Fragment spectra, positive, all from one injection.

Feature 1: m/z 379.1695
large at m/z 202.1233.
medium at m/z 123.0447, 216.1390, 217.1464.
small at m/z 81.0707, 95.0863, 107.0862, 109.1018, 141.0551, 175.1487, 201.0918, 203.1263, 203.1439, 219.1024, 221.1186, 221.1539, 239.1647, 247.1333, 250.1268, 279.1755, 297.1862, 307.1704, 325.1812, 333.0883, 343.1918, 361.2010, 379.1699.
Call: Tentative composition C19H27N2O4S+. (p = 0.63). Eluted at 15.5 min.
Peak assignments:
- 123.0447 C7H7O2+
- 202.1233 C13H16NO+ (loss of C6H11NO3S)
- 216.1390 C14H18NO+ (loss of C5H9NO3S)
- 217.1464 C14H19NO+•
- 221.1539 C14H21O2+ (loss of C5H6N2O2S)
- 239.1647 C14H23O3+ (loss of C5H4N2OS)
- 379.1699 C19H27N2O4S+ (precursor)

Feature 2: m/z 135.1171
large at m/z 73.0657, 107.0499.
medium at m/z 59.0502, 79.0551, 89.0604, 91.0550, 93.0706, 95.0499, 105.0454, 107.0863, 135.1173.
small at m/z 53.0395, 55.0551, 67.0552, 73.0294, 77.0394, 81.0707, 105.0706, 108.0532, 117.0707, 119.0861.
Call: Ion formula C10H15+; adduct and structure open. Eluted at 15.5 min.

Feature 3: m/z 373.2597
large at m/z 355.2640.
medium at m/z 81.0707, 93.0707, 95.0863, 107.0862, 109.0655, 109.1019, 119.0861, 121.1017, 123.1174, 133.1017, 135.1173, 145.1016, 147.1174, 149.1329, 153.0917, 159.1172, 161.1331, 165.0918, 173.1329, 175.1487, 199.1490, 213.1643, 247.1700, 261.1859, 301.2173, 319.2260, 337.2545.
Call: Tentative composition C20H37O6+. (p = 0.61). Eluted at 15.5 min.
Peak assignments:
- 81.0707 C6H9+
- 93.0707 C7H9+
- 95.0863 C7H11+
- 107.0862 C8H11+
- 109.0655 C7H9O+
- 109.1019 C8H13+
- 119.0861 C9H11+
- 121.1017 C9H13+
- 123.1174 C9H15+
- 133.1017 C10H13+
- 135.1173 C10H15+
- 145.1016 C11H13+
- 147.1174 C11H15+
- 149.1329 C11H17+
- 153.0917 C9H13O2+
- 159.1172 C12H15+
- 161.1331 C12H17+
- 165.0918 C10H13O2+
- 173.1329 C13H17+
- 175.1487 C13H19+ (loss of C7H18O6)
- 199.1490 C15H19+ (loss of C5H18O6)
- 261.1859 C17H25O2+ (loss of C3H12O4)
- 301.2173 C20H29O2+ (loss of H8O4)

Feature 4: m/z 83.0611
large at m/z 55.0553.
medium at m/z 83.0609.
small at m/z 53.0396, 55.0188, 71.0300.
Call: C4H7N2+; most likely C4H6N2 as [M+H]+. No structure assigned. Eluted at 15.5 min.

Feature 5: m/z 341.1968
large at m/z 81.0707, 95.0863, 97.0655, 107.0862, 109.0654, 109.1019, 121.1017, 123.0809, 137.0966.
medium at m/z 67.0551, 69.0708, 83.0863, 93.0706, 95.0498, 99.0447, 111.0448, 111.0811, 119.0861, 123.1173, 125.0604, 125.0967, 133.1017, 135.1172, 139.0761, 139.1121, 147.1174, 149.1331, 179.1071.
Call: Tentative composition C18H29O6+. (p = 0.80). Eluted at 15.5 min.
Peak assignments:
- 67.0551 C5H7+
- 69.0708 C5H9+
- 81.0707 C6H9+
- 83.0863 C6H11+
- 93.0706 C7H9+
- 95.0498 C6H7O+
- 95.0863 C7H11+
- 97.0655 C6H9O+
- 99.0447 C5H7O2+
- 107.0862 C8H11+
- 109.0654 C7H9O+
- 109.1019 C8H13+
- 111.0448 C6H7O2+
- 111.0811 C7H11O+
- 119.0861 C9H11+
- 121.1017 C9H13+
- 123.0809 C8H11O+
- 123.1173 C9H15+
- 125.0604 C7H9O2+
- 125.0967 C8H13O+
- 133.1017 C10H13+
- 135.1172 C10H15+
- 137.0966 C9H13O+
- 139.0761 C8H11O2+
- 139.1121 C9H15O+
- 147.1174 C11H15+ (loss of C7H14O6)
- 149.1331 C11H17+ (loss of C7H12O6)
- 179.1071 C11H15O2+ (loss of C7H14O4)

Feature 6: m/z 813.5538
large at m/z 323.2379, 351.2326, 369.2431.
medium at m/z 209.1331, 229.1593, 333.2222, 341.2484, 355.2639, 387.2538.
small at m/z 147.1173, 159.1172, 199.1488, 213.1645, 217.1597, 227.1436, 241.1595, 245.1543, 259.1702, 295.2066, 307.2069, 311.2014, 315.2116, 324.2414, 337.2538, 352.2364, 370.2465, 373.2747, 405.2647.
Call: Tentative composition C48H77O10+. (p = 0.53). Eluted at 15.6 min.
Peak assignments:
- 209.1331 C16H17+
- 213.1645 C16H21+
- 227.1436 C16H19O+
- 229.1593 C16H21O+
- 245.1543 C16H21O2+
- 311.2014 C21H27O2+
- 323.2379 C23H31O+
- 333.2222 C24H29O+
- 341.2484 C23H33O2+
- 351.2326 C24H31O2+
- 355.2639 C24H35O2+
- 369.2431 C24H33O3+
- 387.2538 C24H35O4+
- 405.2647 C24H37O5+

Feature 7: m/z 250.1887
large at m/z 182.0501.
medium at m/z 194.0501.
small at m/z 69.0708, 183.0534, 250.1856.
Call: Tentative composition C16H25O2+. The selected precursor is its M+1 isotope peak. Eluted at 15.6 min.

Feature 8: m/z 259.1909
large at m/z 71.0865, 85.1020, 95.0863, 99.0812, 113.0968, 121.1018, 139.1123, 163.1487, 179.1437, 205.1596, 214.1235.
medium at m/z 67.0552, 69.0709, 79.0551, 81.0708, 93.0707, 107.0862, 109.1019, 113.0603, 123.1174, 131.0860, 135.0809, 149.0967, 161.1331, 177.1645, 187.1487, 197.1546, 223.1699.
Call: Tentatively the lipid FA 14:1;O2 (C14H26O4, [M+H]+). (p = 0.51). Eluted at 15.6 min.
Peak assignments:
- 67.0552 C5H7+ (loss of C9H20O4)
- 69.0709 C5H9+ (loss of C9H18O4)
- 71.0865 C5H11+ (loss of C9H16O4)
- 79.0551 C6H7+ (loss of C8H20O4)
- 81.0708 C6H9+ (loss of C8H18O4)
- 85.1020 C6H13+ (loss of C8H14O4)
- 93.0707 C7H9+ (loss of C7H18O4)
- 95.0863 C7H11+ (loss of C7H16O4)
- 99.0812 C6H11O+ (loss of C8H16O3)
- 107.0862 C8H11+ (loss of C6H16O4)
- 109.1019 C8H13+ (loss of C6H14O4)
- 113.0603 C6H9O2+ (loss of C8H18O2)
- 113.0968 C7H13O+ (loss of C7H14O3)
- 121.1018 C9H13+ (loss of C5H14O4)
- 123.1174 C9H15+ (loss of C5H12O4)
- 131.0860 C10H11+ (loss of C4H16O4)
- 135.0809 C9H11O+ (loss of C5H16O3)
- 139.1123 C9H15O+ (loss of C5H12O3)
- 161.1331 C12H17+ (loss of C2H10O4)
- 163.1487 C12H19+ (loss of C2H8O4)
- 177.1645 C13H21+ (loss of CH6O4)
- 179.1437 C12H19O+ (loss of C2H8O3)
- 187.1487 C14H19+ (loss of H8O4)
- 197.1546 C12H21O2+ (loss of C2H6O2)
- 205.1596 C14H21O+ (loss of 3 H2O)
- 223.1699 C14H23O2+ (loss of 2 H2O)

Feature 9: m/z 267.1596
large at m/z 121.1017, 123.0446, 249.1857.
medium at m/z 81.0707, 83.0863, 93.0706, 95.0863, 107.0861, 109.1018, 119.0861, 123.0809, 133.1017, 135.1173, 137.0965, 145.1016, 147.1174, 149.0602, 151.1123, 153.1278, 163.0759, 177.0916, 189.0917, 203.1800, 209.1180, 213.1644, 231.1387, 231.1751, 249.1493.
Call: Ion formula C15H23O4+; adduct and structure open. (p = 0.99). Eluted at 15.7 min.
Peak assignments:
- 81.0707 C6H9+ (loss of C9H14O4)
- 83.0863 C6H11+ (loss of C9H12O4)
- 93.0706 C7H9+ (loss of C8H14O4)
- 95.0863 C7H11+ (loss of C8H12O4)
- 107.0861 C8H11+ (loss of C7H12O4)
- 109.1018 C8H13+ (loss of C7H10O4)
- 119.0861 C9H11+ (loss of C6H12O4)
- 121.1017 C9H13+ (loss of C6H10O4)
- 123.0446 C7H7O2+ (loss of C8H16O2)
- 123.0809 C8H11O+ (loss of C7H12O3)
- 133.1017 C10H13+ (loss of C5H10O4)
- 135.1173 C10H15+ (loss of C5H8O4)
- 137.0965 C9H13O+ (loss of C6H10O3)
- 145.1016 C11H13+ (loss of C4H10O4)
- 147.1174 C11H15+ (loss of C4H8O4)
- 149.0602 C9H9O2+ (loss of C6H14O2)
- 151.1123 C10H15O+ (loss of C5H8O3)
- 153.1278 C10H17O+ (loss of C5H6O3)
- 163.0759 C10H11O2+ (loss of C5H12O2)
- 177.0916 C11H13O2+ (loss of C4H10O2)
- 189.0917 C12H13O2+ (loss of C3H10O2)
- 209.1180 C12H17O3+ (loss of C3H6O)
- 231.1387 C15H19O2+ (loss of 2 H2O)
- 249.1493 C15H21O3+ (loss of H2O)

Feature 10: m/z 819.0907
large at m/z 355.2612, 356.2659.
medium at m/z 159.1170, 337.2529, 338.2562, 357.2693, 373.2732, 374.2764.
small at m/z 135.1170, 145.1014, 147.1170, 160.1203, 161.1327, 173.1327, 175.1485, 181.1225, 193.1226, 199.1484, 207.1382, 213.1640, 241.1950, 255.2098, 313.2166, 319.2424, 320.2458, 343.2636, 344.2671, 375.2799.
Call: Fragments with one fitting formula: 161.1327 C12H17+, 159.1170 C12H15+. No confident formula. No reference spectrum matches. Eluted at 15.7 min.

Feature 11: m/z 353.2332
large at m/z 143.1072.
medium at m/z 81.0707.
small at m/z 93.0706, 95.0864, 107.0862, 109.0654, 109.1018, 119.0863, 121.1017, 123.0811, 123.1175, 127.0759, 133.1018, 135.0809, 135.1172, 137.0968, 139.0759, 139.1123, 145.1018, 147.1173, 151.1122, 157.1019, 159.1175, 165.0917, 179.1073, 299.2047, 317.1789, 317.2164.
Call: C20H33O5+; most likely C20H32O5 as [M+H]+. No structure assigned. (p = 0.84). Eluted at 15.7 min.
Peak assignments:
- 81.0707 C6H9+
- 93.0706 C7H9+
- 95.0864 C7H11+
- 107.0862 C8H11+
- 109.1018 C8H13+
- 119.0863 C9H11+
- 121.1017 C9H13+
- 123.0811 C8H11O+
- 123.1175 C9H15+
- 133.1018 C10H13+
- 135.0809 C9H11O+
- 135.1172 C10H15+
- 137.0968 C9H13O+
- 143.1072 C8H15O2+
- 151.1122 C10H15O+
- 157.1019 C12H13+ (loss of C8H20O5)

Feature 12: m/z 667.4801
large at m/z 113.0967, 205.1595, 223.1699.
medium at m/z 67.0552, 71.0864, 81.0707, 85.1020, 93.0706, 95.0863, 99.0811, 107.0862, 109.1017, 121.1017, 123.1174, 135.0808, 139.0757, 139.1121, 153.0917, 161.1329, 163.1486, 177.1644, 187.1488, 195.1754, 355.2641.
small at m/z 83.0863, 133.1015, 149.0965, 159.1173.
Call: Ranked ion formulas (unconfirmed): C38H67O9+ (100% of fragment height). The first would be C38H66O9 as [M+H]+. Under C38H67O9+: fragments: 355.2641 C24H35O2+, 223.1699 C14H23O2+, 205.1595 C14H21O+, 195.1754 C13H23O+, 187.1488 C14H19+, 177.1644 C13H21+, 163.1486 C12H19+, 161.1329 C12H17+, 159.1173 C12H15+, 153.0917 C9H13O2+, 149.0965 C10H13O+, 139.1121 C9H15O+, 139.0757 C8H11O2+, 135.0808 C9H11O+, 133.1015 C10H13+, 123.1174 C9H15+, 121.1017 C9H13+, 113.0967 C7H13O+, 109.1017 C8H13+, 107.0862 C8H11+, 99.0811 C6H11O+, 95.0863 C7H11+, 93.0706 C7H9+, 85.1020 C6H13+, 83.0863 C6H11+, 81.0707 C6H9+, 71.0864 C5H11+, 67.0552 C5H7+. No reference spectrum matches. Eluted at 15.7 min.

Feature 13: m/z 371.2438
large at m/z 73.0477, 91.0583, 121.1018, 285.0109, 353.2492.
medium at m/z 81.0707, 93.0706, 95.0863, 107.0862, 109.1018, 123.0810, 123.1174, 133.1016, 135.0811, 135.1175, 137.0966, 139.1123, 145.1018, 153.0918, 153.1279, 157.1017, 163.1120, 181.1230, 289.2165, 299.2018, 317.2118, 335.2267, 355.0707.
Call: Tentative composition C20H35O6+. (p = 0.59). Eluted at 15.7 min.
Peak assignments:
- 81.0707 C6H9+
- 93.0706 C7H9+
- 95.0863 C7H11+
- 107.0862 C8H11+
- 109.1018 C8H13+
- 121.1018 C9H13+
- 123.0810 C8H11O+
- 123.1174 C9H15+
- 133.1016 C10H13+
- 135.0811 C9H11O+
- 135.1175 C10H15+
- 137.0966 C9H13O+
- 139.1123 C9H15O+
- 145.1018 C11H13+
- 153.0918 C9H13O2+
- 153.1279 C10H17O+
- 157.1017 C12H13+
- 163.1120 C11H15O+
- 181.1230 C11H17O2+ (loss of C9H18O4)
- 289.2165 C19H29O2+ (loss of CH6O4)
- 299.2018 C20H27O2+ (loss of H8O4)
- 317.2118 C20H29O3+ (loss of 3 H2O)

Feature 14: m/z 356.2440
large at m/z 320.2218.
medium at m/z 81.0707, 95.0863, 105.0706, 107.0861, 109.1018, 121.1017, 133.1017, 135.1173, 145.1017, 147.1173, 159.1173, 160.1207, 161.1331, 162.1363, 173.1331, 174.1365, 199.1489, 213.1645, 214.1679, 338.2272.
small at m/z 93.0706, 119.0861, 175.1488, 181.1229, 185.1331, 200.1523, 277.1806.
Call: Ion formula C19H34NO5+; adduct and structure open. (p = 0.93). Eluted at 15.7 min.
Peak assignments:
- 81.0707 C6H9+
- 93.0706 C7H9+
- 95.0863 C7H11+
- 105.0706 C8H9+
- 107.0861 C8H11+
- 109.1018 C8H13+
- 119.0861 C9H11+
- 121.1017 C9H13+
- 133.1017 C10H13+
- 135.1173 C10H15+
- 145.1017 C11H13+
- 147.1173 C11H15+
- 159.1173 C12H15+ (loss of C7H19NO5)
- 161.1331 C12H17+ (loss of C7H17NO5)
- 173.1331 C13H17+ (loss of C6H17NO5)
- 175.1488 C13H19+ (loss of C6H15NO5)
- 181.1229 C11H17O2+ (loss of C8H17NO3)
- 185.1331 C14H17+ (loss of C5H17NO5)
- 213.1645 C16H21+ (loss of C3H13NO5)
- 277.1806 C17H25O3+ (loss of C2H9NO2)

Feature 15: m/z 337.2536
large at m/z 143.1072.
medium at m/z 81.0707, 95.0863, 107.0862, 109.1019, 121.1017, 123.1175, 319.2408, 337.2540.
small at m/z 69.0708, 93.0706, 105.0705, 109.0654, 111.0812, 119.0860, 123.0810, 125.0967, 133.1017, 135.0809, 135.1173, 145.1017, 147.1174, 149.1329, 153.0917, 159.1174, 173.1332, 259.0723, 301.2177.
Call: Ion formula C24H33O+; adduct and structure open. A better scan would help confirm this. Eluted at 15.7 min.

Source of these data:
Sample origin: Mus musculus
MS platform: Q-Exactive
Study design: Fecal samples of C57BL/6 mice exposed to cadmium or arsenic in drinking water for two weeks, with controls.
Material: feces
Method: nanoLC Q-Exactive positive DDA
Strain: C57BL/6
Medium: drinking water
Time: 2 weeks exposure
Data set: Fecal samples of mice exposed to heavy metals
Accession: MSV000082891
